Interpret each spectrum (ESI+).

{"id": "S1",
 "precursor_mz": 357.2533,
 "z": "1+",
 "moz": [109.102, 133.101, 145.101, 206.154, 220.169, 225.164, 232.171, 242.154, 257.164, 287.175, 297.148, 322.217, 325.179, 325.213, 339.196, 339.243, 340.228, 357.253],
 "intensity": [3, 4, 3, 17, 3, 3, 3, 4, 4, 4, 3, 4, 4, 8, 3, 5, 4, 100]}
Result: Mass differences fit NH3 to 340.228, H2O to 339.243, H2O + NH3 to 322.217. Fragments with one fitting formula: 145.101 C11H13+, 133.101 C10H13+, 109.102 C8H13+. RT 334 s.

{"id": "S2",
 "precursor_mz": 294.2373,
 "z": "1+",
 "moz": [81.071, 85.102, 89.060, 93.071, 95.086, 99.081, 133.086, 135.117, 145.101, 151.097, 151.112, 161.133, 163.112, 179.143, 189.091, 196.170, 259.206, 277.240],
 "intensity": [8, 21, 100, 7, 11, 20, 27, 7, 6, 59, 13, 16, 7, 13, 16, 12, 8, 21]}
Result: Fragments with one fitting formula: 93.071 C7H9+, 89.060 C4H9O2+, 85.102 C6H13+, 81.071 C6H9+. Often a marker: 89.060 (polyethylene glycol unit); isomers are possible. RT 339 s.

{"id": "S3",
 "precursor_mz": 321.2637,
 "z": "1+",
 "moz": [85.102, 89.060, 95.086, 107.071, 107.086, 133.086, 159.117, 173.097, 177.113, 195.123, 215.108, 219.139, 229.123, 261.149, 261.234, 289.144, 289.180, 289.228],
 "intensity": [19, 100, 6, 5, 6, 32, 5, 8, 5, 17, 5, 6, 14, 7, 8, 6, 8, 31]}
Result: Ion C17H37O5+, likely [M+H]+ of C17H36O5; structure open. Class: Organooxygen compounds. This scan alone may not settle the call. Estimated probability 0.93. RT 339 s.
Assigned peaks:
  195.123 = C8H19O5+
  159.117 = C12H15+
  107.086 = C8H11+
  107.071 = C4H11O3+
  95.086 = C7H11+
  85.102 = C6H13+
Chance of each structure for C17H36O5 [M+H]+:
  2-[2-[2-(2-nonoxyethoxy)ethoxy]ethoxy]ethanol, CCCCCCCCCOCCOCCOCCOCCO, p=44%
  2-[2-[2-[2-(7-methyloctoxy)ethoxy]ethoxy]ethoxy]ethanol, CC(C)CCCCCCOCCOCCOCCOCCO, p=4%
  2-[2-[2-[2-(2-methyloctoxy)ethoxy]ethoxy]ethoxy]ethanol, CCCCCCC(C)COCCOCCOCCOCCO, p=3%
  2-[2-[2-[2-(3-methyloctoxy)ethoxy]ethoxy]ethoxy]ethanol, CCCCCC(C)CCOCCOCCOCCOCCO, p=3%
  2-[2-[2-[2-(6-methyloctoxy)ethoxy]ethoxy]ethoxy]ethanol, CCC(C)CCCCCOCCOCCOCCOCCO, p=3%
  not listed, p=43%

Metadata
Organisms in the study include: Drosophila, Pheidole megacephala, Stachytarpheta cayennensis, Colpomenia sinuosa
MS platform: Q Exactive
Method: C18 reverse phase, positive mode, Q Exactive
Latitude and longitude as deposited: 21.63 N, 158.05 W
Material: seawater dissolved organic matter
Extract: methanol (100%)
Data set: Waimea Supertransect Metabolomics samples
